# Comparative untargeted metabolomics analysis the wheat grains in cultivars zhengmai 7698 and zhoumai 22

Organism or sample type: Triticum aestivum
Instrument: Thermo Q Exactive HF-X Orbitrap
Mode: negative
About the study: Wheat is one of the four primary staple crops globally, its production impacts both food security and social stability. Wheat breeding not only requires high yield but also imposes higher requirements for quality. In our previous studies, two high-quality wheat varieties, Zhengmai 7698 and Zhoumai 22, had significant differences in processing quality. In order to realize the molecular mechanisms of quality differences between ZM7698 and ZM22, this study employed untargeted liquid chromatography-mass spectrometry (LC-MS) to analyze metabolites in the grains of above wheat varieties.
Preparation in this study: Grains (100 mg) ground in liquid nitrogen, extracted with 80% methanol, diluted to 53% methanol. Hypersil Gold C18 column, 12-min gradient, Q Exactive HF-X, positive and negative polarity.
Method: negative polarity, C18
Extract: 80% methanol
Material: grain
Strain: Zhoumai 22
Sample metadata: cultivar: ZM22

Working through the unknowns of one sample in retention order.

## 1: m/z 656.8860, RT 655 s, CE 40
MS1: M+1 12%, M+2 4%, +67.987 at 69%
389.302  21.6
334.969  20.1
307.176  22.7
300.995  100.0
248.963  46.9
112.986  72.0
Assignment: Likely inorganic or metal-containing ion.

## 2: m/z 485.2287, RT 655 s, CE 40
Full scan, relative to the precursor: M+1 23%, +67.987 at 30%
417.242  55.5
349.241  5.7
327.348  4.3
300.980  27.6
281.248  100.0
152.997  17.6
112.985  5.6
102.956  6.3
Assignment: Ion formula probably C22H39NaO8P-. This ion alone may not settle the call.

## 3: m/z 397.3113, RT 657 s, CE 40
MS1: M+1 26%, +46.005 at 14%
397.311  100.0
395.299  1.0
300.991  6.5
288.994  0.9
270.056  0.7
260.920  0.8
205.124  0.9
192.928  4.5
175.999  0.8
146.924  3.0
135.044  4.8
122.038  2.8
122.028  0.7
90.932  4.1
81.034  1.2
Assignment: Ion formula C27H41O2-; adduct and structure open. A better scan would help confirm this.

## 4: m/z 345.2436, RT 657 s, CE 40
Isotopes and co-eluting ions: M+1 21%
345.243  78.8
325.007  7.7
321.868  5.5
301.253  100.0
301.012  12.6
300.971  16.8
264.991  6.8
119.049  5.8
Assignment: Ion C22H33O3-, likely [M-H]- of C22H34O3; structure open.

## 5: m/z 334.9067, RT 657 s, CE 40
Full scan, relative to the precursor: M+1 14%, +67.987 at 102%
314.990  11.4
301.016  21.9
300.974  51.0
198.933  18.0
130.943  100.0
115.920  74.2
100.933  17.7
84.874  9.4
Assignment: Likely inorganic or metal-containing ion.

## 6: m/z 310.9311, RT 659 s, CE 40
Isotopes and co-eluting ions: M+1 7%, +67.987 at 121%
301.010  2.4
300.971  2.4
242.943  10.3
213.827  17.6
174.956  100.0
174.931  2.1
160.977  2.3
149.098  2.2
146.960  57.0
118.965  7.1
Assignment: Likely inorganic or metal-containing ion.

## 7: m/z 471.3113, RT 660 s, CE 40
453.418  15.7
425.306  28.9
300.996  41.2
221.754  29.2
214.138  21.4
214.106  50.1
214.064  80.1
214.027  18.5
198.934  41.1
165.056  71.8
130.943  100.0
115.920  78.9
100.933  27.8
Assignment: Ion formula probably C29H43O5-. This ion alone may not settle the call. Some main peaks are unassigned, so the spectrum may be mixed. The spectrum may be mixed.

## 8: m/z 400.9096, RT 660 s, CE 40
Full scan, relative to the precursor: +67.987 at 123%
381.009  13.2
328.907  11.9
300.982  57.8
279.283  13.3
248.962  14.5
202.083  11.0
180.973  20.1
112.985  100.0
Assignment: Likely inorganic or metal-containing ion.

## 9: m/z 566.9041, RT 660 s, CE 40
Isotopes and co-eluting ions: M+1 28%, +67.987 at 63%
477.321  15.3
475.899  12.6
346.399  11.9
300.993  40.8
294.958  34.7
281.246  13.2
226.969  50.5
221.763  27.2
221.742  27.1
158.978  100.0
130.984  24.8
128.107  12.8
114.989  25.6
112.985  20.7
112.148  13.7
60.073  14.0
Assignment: Likely inorganic or metal-containing ion. A better scan would help confirm this.

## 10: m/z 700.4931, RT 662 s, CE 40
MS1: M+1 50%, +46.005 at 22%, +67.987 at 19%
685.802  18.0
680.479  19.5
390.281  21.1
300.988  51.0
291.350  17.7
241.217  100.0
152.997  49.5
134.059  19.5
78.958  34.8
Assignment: Ion formula probably C38H71NO8P-.

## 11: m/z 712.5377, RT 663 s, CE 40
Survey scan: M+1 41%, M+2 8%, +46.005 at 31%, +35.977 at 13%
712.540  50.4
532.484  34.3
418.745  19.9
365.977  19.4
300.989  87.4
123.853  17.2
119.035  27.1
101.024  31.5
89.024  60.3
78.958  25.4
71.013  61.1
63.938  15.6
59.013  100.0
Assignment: Formula: undetermined. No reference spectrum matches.

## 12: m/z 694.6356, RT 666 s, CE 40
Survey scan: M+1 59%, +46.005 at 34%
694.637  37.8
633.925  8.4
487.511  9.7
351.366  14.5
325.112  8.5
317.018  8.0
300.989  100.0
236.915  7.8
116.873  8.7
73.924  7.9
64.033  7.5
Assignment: Ion formula probably C43H84NO5-. A better scan would help confirm this. Some main peaks are unassigned, so the spectrum may be mixed.

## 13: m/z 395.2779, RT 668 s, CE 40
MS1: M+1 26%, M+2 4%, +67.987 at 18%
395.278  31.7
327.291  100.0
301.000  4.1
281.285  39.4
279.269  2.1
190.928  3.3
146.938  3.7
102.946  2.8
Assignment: Ion formula probably C21H40NaO5-. This ion alone may not settle the call.

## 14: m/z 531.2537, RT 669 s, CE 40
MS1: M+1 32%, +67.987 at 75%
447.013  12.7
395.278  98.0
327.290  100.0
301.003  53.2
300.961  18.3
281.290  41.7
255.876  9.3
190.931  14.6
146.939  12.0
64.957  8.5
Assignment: Ranked ion formulas (unconfirmed): C28H39N2O6S- (50% of fragment height). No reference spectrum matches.

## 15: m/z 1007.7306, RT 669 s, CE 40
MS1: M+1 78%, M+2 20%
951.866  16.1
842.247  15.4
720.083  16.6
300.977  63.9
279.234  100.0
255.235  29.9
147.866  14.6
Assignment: Ion formula probably C58H104O11P-. A better scan would help confirm this.

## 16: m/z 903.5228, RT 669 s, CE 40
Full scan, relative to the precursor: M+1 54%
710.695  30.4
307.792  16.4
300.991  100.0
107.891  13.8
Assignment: Ion formula probably C46H80O15P-. This ion alone may not settle the call.

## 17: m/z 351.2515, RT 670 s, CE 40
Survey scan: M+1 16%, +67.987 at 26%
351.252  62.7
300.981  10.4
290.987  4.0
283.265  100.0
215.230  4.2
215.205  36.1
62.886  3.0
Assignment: Ion formula probably C21H35O4-.

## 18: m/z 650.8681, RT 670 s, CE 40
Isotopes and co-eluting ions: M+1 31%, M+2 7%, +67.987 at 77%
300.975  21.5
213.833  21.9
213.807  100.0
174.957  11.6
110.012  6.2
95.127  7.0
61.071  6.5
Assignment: Likely inorganic or metal-containing ion.

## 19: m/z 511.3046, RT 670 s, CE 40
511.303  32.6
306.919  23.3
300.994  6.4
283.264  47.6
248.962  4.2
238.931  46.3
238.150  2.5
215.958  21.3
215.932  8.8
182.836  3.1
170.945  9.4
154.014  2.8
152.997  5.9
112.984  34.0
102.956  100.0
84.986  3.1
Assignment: Ion formula probably C24H48O9P-. Some main peaks are unassigned, so the spectrum may be mixed. The spectrum may be mixed.
